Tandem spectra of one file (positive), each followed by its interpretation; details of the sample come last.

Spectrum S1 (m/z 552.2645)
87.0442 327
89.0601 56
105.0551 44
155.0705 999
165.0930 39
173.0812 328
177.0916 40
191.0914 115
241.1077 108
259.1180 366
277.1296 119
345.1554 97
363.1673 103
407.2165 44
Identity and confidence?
[M+NH4]+ of C24H38O13, probably CC(O)CC(=O)OC(C)CC(=O)OC(C)CC(=O)OC(C)CC(=O)OC(C)CC(=O)OC(C)CC(=O)O. Likely class: Carboxylic acids and derivatives. Confidence 0.76. Elutes at 494 s.
Ranked candidates for C24H38O13 [M+NH4]+: CC(O)CC(=O)OC(C)CC(=O)OC(C)CC(=O)OC(C)CC(=O)OC(C)CC(=O)OC(C)CC(=O)O: 0.76; other: 0.24
Peak assignments: 87.0442 = C4H7O2+; 89.0601 = C4H9O2+; 105.0551 = C4H9O3+; 155.0705 = C8H11O3+; 173.0812 = C8H13O4+; 191.0914 = C8H15O5+; 241.1077 = C12H17O5+; 259.1180 = C12H19O6+; 345.1554 = C16H25O8+

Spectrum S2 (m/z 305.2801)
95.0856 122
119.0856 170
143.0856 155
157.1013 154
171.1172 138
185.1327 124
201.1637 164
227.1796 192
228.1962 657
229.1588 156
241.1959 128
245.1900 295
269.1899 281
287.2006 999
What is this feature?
By mass alone: 95.0856 C7H11+. Formula: undetermined. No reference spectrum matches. Elutes at 522 s.

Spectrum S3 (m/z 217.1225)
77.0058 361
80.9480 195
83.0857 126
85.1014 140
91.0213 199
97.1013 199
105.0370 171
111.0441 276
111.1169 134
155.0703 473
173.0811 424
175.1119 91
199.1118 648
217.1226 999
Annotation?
Composition C14H17O2+; not identified further. Elutes at 533 s.

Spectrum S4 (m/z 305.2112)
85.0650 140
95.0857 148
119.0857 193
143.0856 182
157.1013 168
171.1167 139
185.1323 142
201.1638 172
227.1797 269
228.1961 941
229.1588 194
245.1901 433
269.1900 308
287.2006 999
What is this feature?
Ion C19H29O3+, likely [M+H]+ of C19H28O3; structure open. Confidence 0.77. Elutes at 521 s.
Peak assignments: 85.0650 = C5H9O+; 95.0857 = C7H11+; 119.0857 = C9H11+ (loss of C10H18O3); 143.0856 = C11H11+ (loss of C8H18O3); 157.1013 = C12H13+ (loss of C7H16O3); 171.1167 = C13H15+ (loss of C6H14O3); 185.1323 = C14H17+ (loss of C5H12O3); 201.1638 = C15H21+ (loss of C4H8O3); 227.1797 = C17H23+ (loss of C2H6O3); 229.1588 = C16H21O+ (loss of C3H8O2); 245.1901 = C17H25O+ (loss of C2H4O2); 269.1900 = C19H25O+ (loss of 2 H2O); 287.2006 = C19H27O2+ (loss of H2O)

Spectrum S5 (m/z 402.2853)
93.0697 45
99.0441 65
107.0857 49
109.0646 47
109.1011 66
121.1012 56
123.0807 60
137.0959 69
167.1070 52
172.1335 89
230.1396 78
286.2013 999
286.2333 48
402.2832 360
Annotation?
Ion formula probably C21H40NO6+. Confidence 0.85. Elutes at 558 s.
Peak assignments: 93.0697 = C7H9+; 99.0441 = C5H7O2+; 107.0857 = C8H11+; 109.0646 = C7H9O+; 109.1011 = C8H13+; 121.1012 = C9H13+; 123.0807 = C8H11O+; 137.0959 = C9H13O+; 167.1070 = C10H15O2+; 172.1335 = C9H18NO2+; 230.1396 = C11H20NO4+ (loss of C10H20O2); 286.2013 = C15H28NO4+ (loss of C6H12O2); 402.2832 = C21H40NO6+ (precursor)

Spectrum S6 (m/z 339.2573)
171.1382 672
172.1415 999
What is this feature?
Ion formula probably C16H36NO6+. The selected precursor is its M+1 isotope peak. Elutes at 534 s.

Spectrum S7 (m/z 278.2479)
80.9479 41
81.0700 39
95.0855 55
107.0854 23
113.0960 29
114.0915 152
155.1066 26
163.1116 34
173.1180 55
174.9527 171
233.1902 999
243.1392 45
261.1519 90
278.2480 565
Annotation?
Ion C18H32NO+, likely [M+H]+ of C18H31NO; structure open. Confidence 0.88. Elutes at 495 s.
Ranked candidates for C18H31NO [M+H]+: 2,6-ditert-butyl-4-[2-(dimethylamino)ethyl]phenol, CN(C)CCc1cc(C(C)(C)C)c(O)c(C(C)(C)C)c1: 0.11; other: 0.89
Peak assignments: 95.0855 = C7H11+ (loss of C11H21NO); 114.0915 = C6H12NO+ (loss of C12H20); 233.1902 = C16H25O+ (loss of C2H7N); 278.2480 = C18H32NO+ (precursor)

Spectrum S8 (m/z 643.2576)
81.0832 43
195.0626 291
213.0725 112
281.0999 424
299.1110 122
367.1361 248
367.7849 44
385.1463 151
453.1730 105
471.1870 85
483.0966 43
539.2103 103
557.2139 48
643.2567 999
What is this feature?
[M+Na]+ of C28H44O15, probably CC(O)CC(=O)OC(C)CC(=O)OC(C)CC(=O)OC(C)CC(=O)OC(C)CC(=O)OC(C)CC(=O)OC(C)CC(=O)O. Likely class: Carboxylic acids and derivatives. Confidence 0.79. Elutes at 537 s.
Ranked candidates for C28H44O15 [M+Na]+: CC(O)CC(=O)OC(C)CC(=O)OC(C)CC(=O)OC(C)CC(=O)OC(C)CC(=O)OC(C)CC(=O)OC(C)CC(=O)O: 0.79; other: 0.21
Peak assignments: 195.0626 = C8H12NaO4+; 281.0999 = C12H18NaO6+; 299.1110 = C12H20NaO7+; 367.1361 = C16H24NaO8+; 385.1463 = C16H26NaO9+; 453.1730 = C20H30NaO10+ (loss of C8H14O5); 471.1870 = C22H31O11+ (loss of C6H13NaO4); 539.2103 = C24H36NaO12+ (loss of C4H8O3); 643.2567 = C28H44NaO15+ (precursor)

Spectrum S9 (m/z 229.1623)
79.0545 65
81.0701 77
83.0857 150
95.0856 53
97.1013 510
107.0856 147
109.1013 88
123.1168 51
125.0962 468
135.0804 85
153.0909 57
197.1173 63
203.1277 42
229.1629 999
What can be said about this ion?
Ion formula probably C13H25OS+. The call may need more than this one scan. Confidence 0.79. Elutes at 545 s.
Peak assignments: 79.0545 = C6H7+ (loss of C7H18OS); 81.0701 = C6H9+ (loss of C7H16OS); 83.0857 = C6H11+ (loss of C7H14OS); 95.0856 = C7H11+ (loss of C6H14OS); 97.1013 = C7H13+ (loss of C6H12OS); 107.0856 = C8H11+ (loss of C5H14OS); 109.1013 = C8H13+ (loss of C5H12OS); 123.1168 = C9H15+ (loss of C4H10OS); 125.0962 = C8H13O+ (loss of C5H12S); 229.1629 = C13H25OS+ (precursor)

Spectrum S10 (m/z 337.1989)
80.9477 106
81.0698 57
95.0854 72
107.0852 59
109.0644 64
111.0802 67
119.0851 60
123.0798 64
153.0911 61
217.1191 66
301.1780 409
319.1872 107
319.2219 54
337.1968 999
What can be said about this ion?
Neutral losses: 2 H2O to 301.1780. By mass alone: 119.0851 C9H11+, 111.0802 C7H11O+, 107.0852 C8H11+, 95.0854 C7H11+, 81.0698 C6H9+. Ranked ion formulas (unconfirmed): C17H30NaO5+, score 0.14. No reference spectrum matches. Elutes at 530 s.

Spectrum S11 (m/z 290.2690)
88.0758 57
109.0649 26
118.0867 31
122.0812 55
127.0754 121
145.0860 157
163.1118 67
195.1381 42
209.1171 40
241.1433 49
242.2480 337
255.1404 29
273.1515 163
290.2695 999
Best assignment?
Ion C16H36NO3+, likely [M+H]+ of C16H35NO3; structure open. Confidence 0.72. Elutes at 519 s.
Ranked candidates for C16H32O3 [M+NH4]+: 16-hydroxypalmitic acid, O=C(O)CCCCCCCCCCCCCCCO: 0.09; hydroxyhexadecanoate, CCCCCCCCCCCCCCC(O)C(=O)O: 0.03; other: 0.88
Peak assignments: 88.0758 = C4H10NO+; 109.0649 = C7H9O+ (loss of C9H27NO2); 118.0867 = C5H12NO2+ (loss of C11H24O); 122.0812 = C4H12NO3+ (loss of C12H24); 127.0754 = C7H11O2+ (loss of C9H25NO); 145.0860 = C7H13O3+ (loss of C9H23N); 242.2480 = C15H32NO+ (loss of CH4O2); 290.2695 = C16H36NO3+ (precursor)

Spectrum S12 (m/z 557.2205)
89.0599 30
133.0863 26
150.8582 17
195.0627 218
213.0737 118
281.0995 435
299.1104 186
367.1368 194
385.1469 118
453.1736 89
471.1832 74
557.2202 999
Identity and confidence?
[M+Na]+ of C24H38O13, probably CC(O)CC(=O)OC(C)CC(=O)OC(C)CC(=O)OC(C)CC(=O)OC(C)CC(=O)OC(C)CC(=O)O. Likely class: Carboxylic acids and derivatives. Confidence 0.79. Elutes at 494 s.
Ranked candidates for C24H38O13 [M+Na]+: CC(O)CC(=O)OC(C)CC(=O)OC(C)CC(=O)OC(C)CC(=O)OC(C)CC(=O)OC(C)CC(=O)O: 0.79; other: 0.21
Peak assignments: 89.0599 = C4H9O2+; 133.0863 = C6H13O3+ (piece *C(C)OC(=O)CC(C)O); 195.0627 = C8H12NaO4+; 213.0737 = C8H14NaO5+; 281.0995 = C12H18NaO6+; 299.1104 = C12H20NaO7+; 367.1368 = C16H24NaO8+ (loss of C8H14O5); 385.1469 = C16H26NaO9+ (loss of C8H12O4); 453.1736 = C20H30NaO10+ (loss of C4H8O3); 471.1832 = C20H32NaO11+ (loss of C4H6O2); 557.2202 = C24H38NaO13+ (precursor)

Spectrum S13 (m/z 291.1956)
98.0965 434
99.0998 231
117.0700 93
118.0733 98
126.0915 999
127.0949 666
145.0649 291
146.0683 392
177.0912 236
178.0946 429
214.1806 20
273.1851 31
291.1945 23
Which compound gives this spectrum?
Ion formula probably C18H27O3+. This scan alone may not settle the call. Some main peaks are unassigned, so the spectrum may be mixed. Elutes at 471 s.

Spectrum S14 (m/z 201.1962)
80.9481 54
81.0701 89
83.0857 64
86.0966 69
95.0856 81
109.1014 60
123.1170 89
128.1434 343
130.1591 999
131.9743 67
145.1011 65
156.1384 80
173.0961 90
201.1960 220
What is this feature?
Ion C11H25N2O+, likely [M+H]+ of C11H24N2O; structure open. Confidence 0.86. Elutes at 540 s.
Peak assignments: 81.0701 = C6H9+ (loss of C5H16N2O); 83.0857 = C6H11+ (loss of C5H14N2O); 86.0966 = C5H12N+ (loss of C6H13NO); 95.0856 = C7H11+ (loss of C4H14N2O); 109.1014 = C8H13+ (loss of C3H12N2O); 123.1170 = C9H15+ (loss of C2H10N2O); 128.1434 = C8H18N+ (loss of C3H7NO); 130.1591 = C8H20N+ (loss of C3H5NO); 156.1384 = C9H18NO+ (loss of C2H7N); 201.1960 = C11H25N2O+ (precursor)

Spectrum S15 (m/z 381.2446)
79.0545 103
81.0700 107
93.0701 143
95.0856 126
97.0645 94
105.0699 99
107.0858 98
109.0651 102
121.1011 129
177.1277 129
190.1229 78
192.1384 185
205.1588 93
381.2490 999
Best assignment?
By mass alone: 121.1011 C9H13+, 109.0651 C7H9O+, 107.0858 C8H11+, 105.0699 C8H9+, 97.0645 C6H9O+, 95.0856 C7H11+, 93.0701 C7H9+, 81.0700 C6H9+, 79.0545 C6H7+. Formula: undetermined. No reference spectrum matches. Elutes at 481 s.

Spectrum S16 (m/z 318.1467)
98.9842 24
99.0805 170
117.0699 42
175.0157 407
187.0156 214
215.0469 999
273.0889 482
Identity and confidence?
Neutral losses: C2H7N to 273.0889. Ranked ion formulas (unconfirmed): C14H25NO5P+, score 0.51; C19H21NNaO2+, score 0.11. The first would be C14H24NO5P as [M+H]+. Under C14H25NO5P+: fragments: 273.0889 C12H18O5P+, 215.0469 C9H12O4P+, 187.0156 C7H8O4P+, 175.0157 C6H8O4P+, 117.0699 C9H9+, 99.0805 C6H11O+. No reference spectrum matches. Elutes at 463 s.

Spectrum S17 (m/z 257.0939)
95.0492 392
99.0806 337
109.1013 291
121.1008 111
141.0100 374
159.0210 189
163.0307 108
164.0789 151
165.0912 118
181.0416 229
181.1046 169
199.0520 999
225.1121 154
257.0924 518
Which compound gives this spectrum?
By mass alone: 121.1008 C9H13+, 109.1013 C8H13+, 99.0806 C6H11O+, 95.0492 C6H7O+. Ranked ion formulas (unconfirmed): C12H18O4P+, score 0.49. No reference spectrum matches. Elutes at 469 s.

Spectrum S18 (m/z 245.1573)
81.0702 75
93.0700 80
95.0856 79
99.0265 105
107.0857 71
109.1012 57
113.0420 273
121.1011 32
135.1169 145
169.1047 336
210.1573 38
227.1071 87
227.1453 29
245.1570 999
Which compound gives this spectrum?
Ranked ion formulas (unconfirmed): C13H25O2S+, score 0.87. Under C13H25O2S+: assigned ions: 169.1047 C10H17S+, 135.1169 C10H15+, 121.1011 C9H13+, 113.0420 C6H9S+, 109.1012 C8H13+, 107.0857 C8H11+, 99.0265 C5H7S+, 95.0856 C7H11+, 93.0700 C7H9+, 81.0702 C6H9+. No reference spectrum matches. Elutes at 472 s.

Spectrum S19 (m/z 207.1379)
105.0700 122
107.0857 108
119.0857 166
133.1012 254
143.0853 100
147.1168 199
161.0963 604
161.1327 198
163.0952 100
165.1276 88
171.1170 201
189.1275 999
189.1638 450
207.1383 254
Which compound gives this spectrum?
Ion C13H19O2+, likely [M+H]+ of C13H18O2; structure open. Confidence 0.85. Elutes at 492 s.
Peak assignments: 105.0700 = C8H9+ (loss of C5H10O2); 107.0857 = C8H11+ (loss of C5H8O2); 119.0857 = C9H11+ (loss of C4H8O2); 133.1012 = C10H13+ (loss of C3H6O2); 143.0853 = C11H11+ (loss of C2H8O2); 147.1168 = C11H15+ (loss of C2H4O2); 161.0963 = C11H13O+ (loss of C2H6O); 161.1327 = C12H17+ (loss of CH2O2); 165.1276 = C11H17O+ (loss of C2H2O); 171.1170 = C13H15+ (loss of 2 H2O); 189.1275 = C13H17O+ (loss of H2O); 207.1383 = C13H19O2+ (precursor)

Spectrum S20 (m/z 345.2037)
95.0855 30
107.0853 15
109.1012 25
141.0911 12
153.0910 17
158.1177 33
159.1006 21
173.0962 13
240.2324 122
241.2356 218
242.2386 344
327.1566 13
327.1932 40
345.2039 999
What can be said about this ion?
Composition C19H30NaO4+; not identified further. Another ion of the same compound would help confirm this. Elutes at 517 s.

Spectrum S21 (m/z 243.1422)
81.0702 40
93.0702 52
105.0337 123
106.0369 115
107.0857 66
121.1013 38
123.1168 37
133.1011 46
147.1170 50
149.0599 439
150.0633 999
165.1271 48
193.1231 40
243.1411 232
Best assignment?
Ion formula probably C12H20NO4+. The selected precursor is its M+1 isotope peak. Elutes at 457 s.

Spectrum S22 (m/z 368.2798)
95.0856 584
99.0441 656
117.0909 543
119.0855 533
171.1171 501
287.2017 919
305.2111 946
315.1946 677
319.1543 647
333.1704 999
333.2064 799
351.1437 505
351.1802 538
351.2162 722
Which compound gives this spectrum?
Ion formula probably C21H38NO4+. Confidence 0.67. Elutes at 515 s.
Peak assignments: 95.0856 = C7H11+; 99.0441 = C5H7O2+; 117.0909 = C6H13O2+; 119.0855 = C9H11+; 171.1171 = C13H15+ (loss of C8H23NO4); 287.2017 = C19H27O2+ (loss of C2H11NO2); 305.2111 = C19H29O3+ (loss of C2H9NO)

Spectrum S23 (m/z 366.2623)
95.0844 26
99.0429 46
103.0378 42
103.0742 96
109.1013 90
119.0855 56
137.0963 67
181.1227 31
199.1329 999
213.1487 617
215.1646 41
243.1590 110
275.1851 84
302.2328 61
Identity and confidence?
By mass alone: 137.0963 C9H13O+, 119.0855 C9H11+, 109.1013 C8H13+. Formula: undetermined. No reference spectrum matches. Elutes at 561 s.

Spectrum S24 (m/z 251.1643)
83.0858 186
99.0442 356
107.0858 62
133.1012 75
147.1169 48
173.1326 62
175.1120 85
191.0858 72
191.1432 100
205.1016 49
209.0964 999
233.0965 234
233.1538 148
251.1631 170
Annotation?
Ion C15H23O3+, likely [M+H]+ of C15H22O3; structure open. Some main peaks are unassigned, so the spectrum may be mixed. Elutes at 499 s.

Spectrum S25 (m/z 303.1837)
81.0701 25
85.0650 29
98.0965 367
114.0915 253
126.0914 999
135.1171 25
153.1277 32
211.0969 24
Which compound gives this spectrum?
By mass alone: 126.0914 C7H12NO+, 114.0915 C6H12NO+, 98.0965 C6H12N+. Formula: undetermined. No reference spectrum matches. Elutes at 507 s.

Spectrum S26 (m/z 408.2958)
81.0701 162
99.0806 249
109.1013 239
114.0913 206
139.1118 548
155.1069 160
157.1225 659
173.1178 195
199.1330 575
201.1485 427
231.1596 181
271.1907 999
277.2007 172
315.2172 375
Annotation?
Composition C20H42NO7+; not identified further. This scan alone may not settle the call. Confidence 0.94. Elutes at 556 s.
Peak assignments: 81.0701 = C6H9+; 99.0806 = C6H11O+; 109.1013 = C8H13+; 139.1118 = C9H15O+; 155.1069 = C9H15O2+; 157.1225 = C9H17O2+; 173.1178 = C9H17O3+; 199.1330 = C11H19O3+; 201.1485 = C11H21O3+; 231.1596 = C12H23O4+ (loss of C8H19NO3); 277.2007 = C14H29O5+ (loss of C6H13NO2); 315.2172 = C17H31O5+ (loss of C3H11NO2)

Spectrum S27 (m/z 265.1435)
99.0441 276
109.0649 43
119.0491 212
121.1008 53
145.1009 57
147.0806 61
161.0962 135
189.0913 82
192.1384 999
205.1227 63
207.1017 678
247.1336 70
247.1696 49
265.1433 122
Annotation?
Composition C15H21O4+; not identified further. Confidence 1.00. Elutes at 483 s.
Peak assignments: 99.0441 = C5H7O2+ (loss of C10H14O2); 109.0649 = C7H9O+ (loss of C8H12O3); 119.0491 = C8H7O+ (loss of C7H14O3); 121.1008 = C9H13+ (loss of C6H8O4); 145.1009 = C11H13+ (loss of C4H8O4); 147.0806 = C10H11O+ (loss of C5H10O3); 161.0962 = C11H13O+ (loss of C4H8O3); 189.0913 = C12H13O2+ (loss of C3H8O2); 205.1227 = C13H17O2+ (loss of C2H4O2); 207.1017 = C12H15O3+ (loss of C3H6O); 247.1336 = C15H19O3+ (loss of H2O); 265.1433 = C15H21O4+ (precursor)

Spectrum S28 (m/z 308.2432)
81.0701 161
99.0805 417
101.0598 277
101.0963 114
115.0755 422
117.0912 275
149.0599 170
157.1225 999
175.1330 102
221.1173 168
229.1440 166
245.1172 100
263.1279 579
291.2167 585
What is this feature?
Ion C15H34NO5+, likely [M+NH4]+ of C15H30O5; structure open. Confidence 0.87. Elutes at 451 s.
Peak assignments: 81.0701 = C6H9+; 99.0805 = C6H11O+; 101.0598 = C5H9O2+; 101.0963 = C6H13O+; 115.0755 = C6H11O2+ (loss of C9H23NO3); 117.0912 = C6H13O2+ (loss of C9H21NO3); 157.1225 = C9H17O2+ (loss of C6H17NO3); 175.1330 = C9H19O3+ (loss of C6H15NO2); 291.2167 = C15H31O5+ (loss of NH3)

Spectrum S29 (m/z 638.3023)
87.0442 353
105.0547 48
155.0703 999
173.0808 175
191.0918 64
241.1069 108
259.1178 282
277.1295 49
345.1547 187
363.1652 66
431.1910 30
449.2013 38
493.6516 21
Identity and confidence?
[M+NH4]+ of C28H44O15, probably CC(O)CC(=O)OC(C)CC(=O)OC(C)CC(=O)OC(C)CC(=O)OC(C)CC(=O)OC(C)CC(=O)OC(C)CC(=O)O. Likely class: Carboxylic acids and derivatives. Confidence 0.75. Elutes at 537 s.
Ranked candidates for C28H44O15 [M+NH4]+: CC(O)CC(=O)OC(C)CC(=O)OC(C)CC(=O)OC(C)CC(=O)OC(C)CC(=O)OC(C)CC(=O)OC(C)CC(=O)O: 0.75; other: 0.25
Peak assignments: 87.0442 = C4H7O2+; 105.0547 = C4H9O3+; 155.0703 = C8H11O3+; 173.0808 = C8H13O4+; 191.0918 = C8H15O5+; 241.1069 = C12H17O5+; 259.1178 = C12H19O6+; 277.1295 = C12H21O7+; 345.1547 = C16H25O8+; 363.1652 = C16H27O9+

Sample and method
Source given for the study: environmental samples
Mass spectrometer: Q Exactive
Sample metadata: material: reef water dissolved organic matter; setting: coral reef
Dataset: Moorea2021 Diel PearlJam Recharge
Keywords: Coral reefs, DOM
